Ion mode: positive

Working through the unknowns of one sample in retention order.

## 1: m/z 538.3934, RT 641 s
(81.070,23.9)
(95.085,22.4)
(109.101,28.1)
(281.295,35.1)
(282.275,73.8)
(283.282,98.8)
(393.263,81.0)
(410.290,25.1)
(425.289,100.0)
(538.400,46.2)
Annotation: Low-mass fragments fit 109.101 C8H13+, 95.085 C7H11+, 81.070 C6H9+.

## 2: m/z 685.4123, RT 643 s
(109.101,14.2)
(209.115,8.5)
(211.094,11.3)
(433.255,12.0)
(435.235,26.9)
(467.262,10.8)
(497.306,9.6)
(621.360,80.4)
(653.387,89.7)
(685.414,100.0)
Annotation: Low-mass fragments fit 109.101 C8H13+.

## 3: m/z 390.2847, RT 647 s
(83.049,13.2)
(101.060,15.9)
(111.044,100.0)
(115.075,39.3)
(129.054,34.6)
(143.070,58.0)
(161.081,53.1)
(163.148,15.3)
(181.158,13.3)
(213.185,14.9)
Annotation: Low-mass fragments fit 163.148 C12H19+, 161.081 C7H13O4+, 143.070 C7H11O3+, 129.054 C6H9O3+, 115.075 C6H11O2+, 111.044 C6H7O2+, 101.060 C5H9O2+, 83.049 C5H7O+.

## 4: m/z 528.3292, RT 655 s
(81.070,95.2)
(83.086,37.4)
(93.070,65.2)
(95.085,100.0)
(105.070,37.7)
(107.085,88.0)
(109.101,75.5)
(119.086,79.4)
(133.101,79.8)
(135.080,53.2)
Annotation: Low-mass fragments fit 135.080 C9H11O+, 119.086 C9H11+, 109.101 C8H13+, 107.085 C8H11+, 105.070 C8H9+, 95.085 C7H11+, 93.070 C7H9+, 83.086 C6H11+, 81.070 C6H9+.

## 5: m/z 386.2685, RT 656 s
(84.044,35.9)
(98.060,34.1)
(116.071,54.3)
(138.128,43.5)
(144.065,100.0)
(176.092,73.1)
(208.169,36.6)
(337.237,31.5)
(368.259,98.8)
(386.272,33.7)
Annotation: Low-mass fragments fit 144.065 C6H10NO3+, 138.128 C9H16N+, 116.071 C5H10NO2+, 98.060 C5H8NO+, 84.044 C4H6NO+.

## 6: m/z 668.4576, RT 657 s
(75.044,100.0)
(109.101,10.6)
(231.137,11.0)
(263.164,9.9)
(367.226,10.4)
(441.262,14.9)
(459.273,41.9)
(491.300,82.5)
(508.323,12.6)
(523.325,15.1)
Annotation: Low-mass fragments fit 109.101 C8H13+, 75.044 C3H7O2+.

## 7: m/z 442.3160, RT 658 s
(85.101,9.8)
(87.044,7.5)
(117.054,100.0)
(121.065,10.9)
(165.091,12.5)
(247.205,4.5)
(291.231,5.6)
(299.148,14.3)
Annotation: Low-mass fragments fit 165.091 C10H13O2+, 121.065 C8H9O+, 117.054 C5H9O3+, 87.044 C4H7O2+, 85.101 C6H13+.

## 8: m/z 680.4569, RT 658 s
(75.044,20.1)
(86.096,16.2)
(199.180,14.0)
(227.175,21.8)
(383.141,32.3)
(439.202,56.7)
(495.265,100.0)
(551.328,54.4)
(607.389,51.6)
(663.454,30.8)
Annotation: Low-mass fragments fit 86.096 C5H12N+, 75.044 C3H7O2+.
